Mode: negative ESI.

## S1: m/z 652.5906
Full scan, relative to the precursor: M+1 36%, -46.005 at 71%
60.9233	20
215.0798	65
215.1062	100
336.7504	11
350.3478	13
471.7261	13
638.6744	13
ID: Ion formula C40H78NO5-; adduct and structure open. Another ion of the same compound would help confirm this. Observed at 12.5 min.

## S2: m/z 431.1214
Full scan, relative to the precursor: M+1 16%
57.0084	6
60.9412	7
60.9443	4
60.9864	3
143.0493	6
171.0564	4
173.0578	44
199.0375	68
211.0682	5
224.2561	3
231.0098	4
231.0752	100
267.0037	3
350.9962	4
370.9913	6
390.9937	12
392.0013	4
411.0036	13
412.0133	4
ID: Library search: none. Formula candidates: C19H19N4O8- (54% of fragment height). Low-mass fragments fit 173.0578 C6H9N2O4-. Observed at 12.5 min.

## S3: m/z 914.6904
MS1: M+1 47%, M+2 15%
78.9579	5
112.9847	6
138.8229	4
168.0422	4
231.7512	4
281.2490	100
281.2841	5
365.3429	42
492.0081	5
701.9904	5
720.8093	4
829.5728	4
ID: Ion formula probably C51H97NO10P-. Another ion of the same compound would help confirm this. Observed at 12.5 min.
Fragment ions: 281.2490 C18H33O2-; 365.3429 C24H45O2-

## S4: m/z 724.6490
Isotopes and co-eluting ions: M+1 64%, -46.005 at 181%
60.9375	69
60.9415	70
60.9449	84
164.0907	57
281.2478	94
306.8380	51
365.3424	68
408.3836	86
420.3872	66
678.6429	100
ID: Ion formula probably C44H86NO6-. Observed at 12.5 min.

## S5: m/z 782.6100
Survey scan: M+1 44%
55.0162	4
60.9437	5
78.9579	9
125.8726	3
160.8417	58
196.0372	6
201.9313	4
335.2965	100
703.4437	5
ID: Likely formula C45H86NO7P ([M-H]-, ion C45H85NO7P-). Likely class: Glycerophospholipids. This scan alone may not settle the call. Observed at 12.5 min.
Fragment ions: 335.2965 C22H39O2-

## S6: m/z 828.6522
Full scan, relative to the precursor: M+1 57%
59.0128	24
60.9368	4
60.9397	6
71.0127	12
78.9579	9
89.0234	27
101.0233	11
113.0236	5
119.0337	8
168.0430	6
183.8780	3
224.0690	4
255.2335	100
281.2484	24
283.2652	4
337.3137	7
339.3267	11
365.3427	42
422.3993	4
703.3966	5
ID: Likely the lipid PE 42:1 (C47H92NO8P, [M-H]-). This scan alone may not settle the call. Observed at 12.5 min.
Fragment ions: 168.0430 C4H11NO4P-; 255.2335 C16H31O2-; 283.2652 C18H35O2-; 337.3137 C22H41O2-; 339.3267 C22H43O2-; 365.3427 C24H45O2-

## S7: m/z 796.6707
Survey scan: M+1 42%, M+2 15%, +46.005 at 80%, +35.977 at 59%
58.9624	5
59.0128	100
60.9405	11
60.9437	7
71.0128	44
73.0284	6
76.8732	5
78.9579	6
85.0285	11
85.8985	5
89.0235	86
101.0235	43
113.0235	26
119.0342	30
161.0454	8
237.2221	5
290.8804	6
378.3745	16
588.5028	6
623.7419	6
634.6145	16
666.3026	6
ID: Ion formula probably C47H90NO8-. Another ion of the same compound would help confirm this. Observed at 12.6 min.

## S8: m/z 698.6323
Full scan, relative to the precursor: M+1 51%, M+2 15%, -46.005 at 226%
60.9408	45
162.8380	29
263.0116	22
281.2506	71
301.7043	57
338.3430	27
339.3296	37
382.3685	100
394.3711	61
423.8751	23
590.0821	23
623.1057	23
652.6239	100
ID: Ion formula C42H84NO6-; adduct and structure open. Another ion of the same compound would help confirm this. Observed at 12.6 min.

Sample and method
Species: Danio rerio
Mass spectrometer: Thermo Q Exactive HF-X Orbitrap
Preparation in this study: Whole zebrafish (4 weeks) homogenized in MTBE/methanol/water; upper phase dried, reconstituted in IPA. Reversed-phase C18 UPLC, Q Exactive, positive/negative switching, data-dependent MS/MS; LipidSearch.
Run details: method: reversed phase C18, positive/negative switching, lipidomics; genotype: wild type; material: muscle; time: 4 weeks; chromatography: Reversed phase; ACQUITY UPLC BEH C18 (100 x 2.1mm,1.7um)
Dataset: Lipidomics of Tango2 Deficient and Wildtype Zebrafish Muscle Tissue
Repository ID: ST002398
